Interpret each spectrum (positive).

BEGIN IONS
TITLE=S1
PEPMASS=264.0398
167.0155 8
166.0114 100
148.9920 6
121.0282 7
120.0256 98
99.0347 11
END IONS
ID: Tentative formulas, best first: C5H16NO7P2+, score 0.27. RT 197 s.

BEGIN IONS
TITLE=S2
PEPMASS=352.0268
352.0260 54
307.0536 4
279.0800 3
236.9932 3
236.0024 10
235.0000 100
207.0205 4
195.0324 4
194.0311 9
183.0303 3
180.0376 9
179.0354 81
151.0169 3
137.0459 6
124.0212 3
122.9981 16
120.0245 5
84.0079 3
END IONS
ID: Tentative formulas, best first: C10H14N3O7S2+, score 0.12. RT 195 s.

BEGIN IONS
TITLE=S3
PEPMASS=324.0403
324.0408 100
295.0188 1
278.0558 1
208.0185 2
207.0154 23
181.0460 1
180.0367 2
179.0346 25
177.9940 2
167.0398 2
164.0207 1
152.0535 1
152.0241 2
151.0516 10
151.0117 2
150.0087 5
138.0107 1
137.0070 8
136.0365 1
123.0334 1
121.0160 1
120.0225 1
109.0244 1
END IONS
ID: No confident match or formula. RT 180 s.

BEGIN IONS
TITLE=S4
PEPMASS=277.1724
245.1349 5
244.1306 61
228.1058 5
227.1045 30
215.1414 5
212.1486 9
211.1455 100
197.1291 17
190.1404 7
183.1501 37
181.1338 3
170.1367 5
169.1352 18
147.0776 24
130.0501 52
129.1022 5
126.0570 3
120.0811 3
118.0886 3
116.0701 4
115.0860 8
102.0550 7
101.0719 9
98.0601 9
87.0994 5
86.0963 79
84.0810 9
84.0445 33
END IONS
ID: Small ions: 115.0860 C5H11N2O+, 101.0719 C4H9N2O+, 86.0963 C5H12N+, 84.0810 C5H10N+. RT 142 s.

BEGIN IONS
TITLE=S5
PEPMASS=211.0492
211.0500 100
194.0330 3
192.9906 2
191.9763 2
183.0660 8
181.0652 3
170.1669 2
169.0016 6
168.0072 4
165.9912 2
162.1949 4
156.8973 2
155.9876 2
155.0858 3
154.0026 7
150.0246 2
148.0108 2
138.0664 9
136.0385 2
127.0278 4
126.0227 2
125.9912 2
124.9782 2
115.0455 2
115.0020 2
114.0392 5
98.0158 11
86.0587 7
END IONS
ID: Losses from the precursor: C3H6 to 169.0016, C2H7N to 165.9912. RT 204 s.

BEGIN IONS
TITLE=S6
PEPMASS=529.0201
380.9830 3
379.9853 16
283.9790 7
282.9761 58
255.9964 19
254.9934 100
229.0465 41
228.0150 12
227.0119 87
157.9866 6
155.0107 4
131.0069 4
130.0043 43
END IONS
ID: Tentative formulas, best first: C18H13N2O17+, score 0.13. RT 182 s.

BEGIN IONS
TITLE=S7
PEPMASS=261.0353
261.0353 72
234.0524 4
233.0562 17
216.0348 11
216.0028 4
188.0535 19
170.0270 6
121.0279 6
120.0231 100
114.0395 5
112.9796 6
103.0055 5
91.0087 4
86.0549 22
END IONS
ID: Tentative formulas, best first: C12H9N2O3S+, score 0.15. RT 171 s.

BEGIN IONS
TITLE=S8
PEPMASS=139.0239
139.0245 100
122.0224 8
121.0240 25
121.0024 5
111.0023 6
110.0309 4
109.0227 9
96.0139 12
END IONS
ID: Tentative composition C4H3N4O2+. RT 206 s.

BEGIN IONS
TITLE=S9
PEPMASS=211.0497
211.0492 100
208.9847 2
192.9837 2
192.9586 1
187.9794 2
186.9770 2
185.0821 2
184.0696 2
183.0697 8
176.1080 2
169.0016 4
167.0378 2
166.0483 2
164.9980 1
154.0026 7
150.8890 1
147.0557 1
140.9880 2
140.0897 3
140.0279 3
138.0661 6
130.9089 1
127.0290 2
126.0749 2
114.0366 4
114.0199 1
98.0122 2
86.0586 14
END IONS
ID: Losses from the precursor: C3H6 to 169.0016. Small ions: 114.0199 C4H4NO3+. RT 205 s.

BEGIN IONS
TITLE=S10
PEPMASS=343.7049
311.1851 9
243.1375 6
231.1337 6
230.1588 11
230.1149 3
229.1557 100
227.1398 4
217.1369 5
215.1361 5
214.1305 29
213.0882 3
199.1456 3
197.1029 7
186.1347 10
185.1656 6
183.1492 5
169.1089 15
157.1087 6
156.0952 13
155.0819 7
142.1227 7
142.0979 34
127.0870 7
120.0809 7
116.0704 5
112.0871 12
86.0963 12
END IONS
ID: Small ions: 120.0809 C8H10N+, 86.0963 C5H12N+. RT 152 s.

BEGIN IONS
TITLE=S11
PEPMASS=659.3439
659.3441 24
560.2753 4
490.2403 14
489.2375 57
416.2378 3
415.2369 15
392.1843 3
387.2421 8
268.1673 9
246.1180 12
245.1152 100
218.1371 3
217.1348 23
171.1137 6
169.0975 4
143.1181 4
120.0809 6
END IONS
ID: [M+H]+ of C32H46N6O9; probably CC(NC(=O)C(N)C(C)C)C(=O)N1CCCC1C(=O)NC(Cc1ccccc1)C(=O)N1CCCC1C(=O)NC(CCC(=O)O)C(=O)O or a near isomer. Class: Carboxylic acids and derivatives. (p = 0.79). RT 149 s.
Peaks: 120.0809 = C8H10N+; 171.1137 = C8H15N2O2+; 217.1348 = C13H17N2O+; 560.2753 = C27H38N5O8+ loss of C5H9NO; 659.3441 = C32H47N6O9+ (precursor)
Chance of each structure for C32H46N6O9 [M+H]+: CC(NC(=O)C(N)C(C)C)C(=O)N1CCCC1C(=O)NC(Cc1ccccc1)C(=O)N1CCCC1C(=O)NC(CCC(=O)O)C(=O)O 0.79; other 0.21

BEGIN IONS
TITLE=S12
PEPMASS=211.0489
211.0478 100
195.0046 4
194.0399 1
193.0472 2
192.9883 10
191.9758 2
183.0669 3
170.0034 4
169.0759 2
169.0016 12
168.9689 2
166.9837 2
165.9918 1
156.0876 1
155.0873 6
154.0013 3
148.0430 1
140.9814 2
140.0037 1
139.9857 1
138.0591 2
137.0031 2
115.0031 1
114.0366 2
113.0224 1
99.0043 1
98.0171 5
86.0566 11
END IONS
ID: Losses from the precursor: C3H6 to 169.0016, C2H7N to 165.9918. RT 202 s.

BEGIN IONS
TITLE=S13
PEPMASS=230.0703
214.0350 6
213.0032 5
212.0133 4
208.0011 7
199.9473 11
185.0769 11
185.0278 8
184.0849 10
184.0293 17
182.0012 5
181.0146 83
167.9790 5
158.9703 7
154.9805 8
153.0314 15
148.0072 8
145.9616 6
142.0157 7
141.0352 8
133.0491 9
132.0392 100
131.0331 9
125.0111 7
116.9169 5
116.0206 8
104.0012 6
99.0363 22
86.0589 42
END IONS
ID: Losses from the precursor: C2H6O to 184.0293. Small ions: 86.0589 C4H8NO+. RT 195 s.

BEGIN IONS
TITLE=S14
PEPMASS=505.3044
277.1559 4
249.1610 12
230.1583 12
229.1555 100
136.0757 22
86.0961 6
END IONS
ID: Tentatively CCC(C)C(NC(=O)C1CCCN1C(=O)C(NC(=O)C(N)Cc1ccc(O)cc1)C(C)CC)C(=O)O or a related isomer (C26H40N4O6, [M+H]+). Class: Polypeptides. (p = 0.53). RT 154 s.
Peaks: 86.0961 = C5H12N+; 136.0757 = C8H10NO+; 229.1555 = C11H21N2O3+
Chance of each structure for C26H40N4O6 [M+H]+: CCC(C)C(NC(=O)C1CCCN1C(=O)C(NC(=O)C(N)Cc1ccc(O)cc1)C(C)CC)C(=O)O 0.38; CCC(C)C(NC(=O)C1CCCN1C(=O)C(CC(C)C)NC(=O)C(N)Cc1ccc(O)cc1)C(=O)O (in silico) 0.03; CCC(C)C(NC(=O)C(N)Cc1ccc(O)cc1)C(=O)N1CCCC1C(=O)NC(CC(C)C)C(=O)O (in silico) 0.03; other 0.56

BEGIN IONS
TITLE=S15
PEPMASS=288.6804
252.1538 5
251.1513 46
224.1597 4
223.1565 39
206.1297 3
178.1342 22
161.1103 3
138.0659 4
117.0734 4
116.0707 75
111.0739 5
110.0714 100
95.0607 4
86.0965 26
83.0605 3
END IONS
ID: Small ions: 86.0965 C5H12N+. RT 147 s.

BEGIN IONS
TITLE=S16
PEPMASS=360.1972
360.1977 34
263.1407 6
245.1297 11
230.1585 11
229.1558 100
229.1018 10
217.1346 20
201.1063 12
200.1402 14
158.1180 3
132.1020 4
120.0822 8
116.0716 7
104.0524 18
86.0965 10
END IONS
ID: C16H30N3O4S+; most likely C16H29N3O4S as [M+H]+. No structure assigned. (p = 0.91). RT 143 s.
Peaks: 86.0965 = C5H12N+; 104.0524 = C4H10NS+; 116.0716 = C5H10NO2+; 120.0822 = C5H14NS+; 201.1063 = C9H17N2OS+; 229.1558 = C11H21N2O3+; 360.1977 = C16H30N3O4S+ (precursor)
Chance of each structure for C16H29N3O4S [M+H]+: Met-Pro-Ile, CCC(C)C(NC(=O)C1CCCN1C(=O)C(N)CCSC)C(=O)O 0.26; Met-Pro-Leu, CSCCC(N)C(=O)N1CCCC1C(=O)NC(CC(C)C)C(=O)O 0.21; other 0.53

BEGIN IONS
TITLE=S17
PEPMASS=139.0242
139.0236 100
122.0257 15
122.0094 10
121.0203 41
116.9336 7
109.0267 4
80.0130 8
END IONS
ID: Tentative composition C4H3N4O2+. A better scan would help confirm this. RT 207 s.

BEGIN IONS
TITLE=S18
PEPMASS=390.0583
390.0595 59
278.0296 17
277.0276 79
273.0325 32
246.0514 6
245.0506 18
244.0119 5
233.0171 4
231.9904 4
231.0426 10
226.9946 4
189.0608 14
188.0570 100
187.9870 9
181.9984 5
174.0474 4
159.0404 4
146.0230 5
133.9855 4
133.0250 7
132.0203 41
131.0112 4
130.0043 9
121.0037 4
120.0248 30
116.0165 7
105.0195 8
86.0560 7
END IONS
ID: Tentative formulas, best first: C17H16N3O4S2+, score 0.46. RT 188 s.

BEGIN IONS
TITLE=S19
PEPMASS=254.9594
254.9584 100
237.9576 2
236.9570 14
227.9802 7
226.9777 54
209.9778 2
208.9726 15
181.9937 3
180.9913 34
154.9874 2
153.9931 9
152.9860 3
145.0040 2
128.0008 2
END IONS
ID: Likely inorganic or metal-containing ion. (p = 0.80). RT 191 s.

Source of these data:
Organism listed for the study: Escherichia coli
Acquired on: maXis 4G
Sample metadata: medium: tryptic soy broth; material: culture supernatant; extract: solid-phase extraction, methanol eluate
Title: AMG Bloom Attack
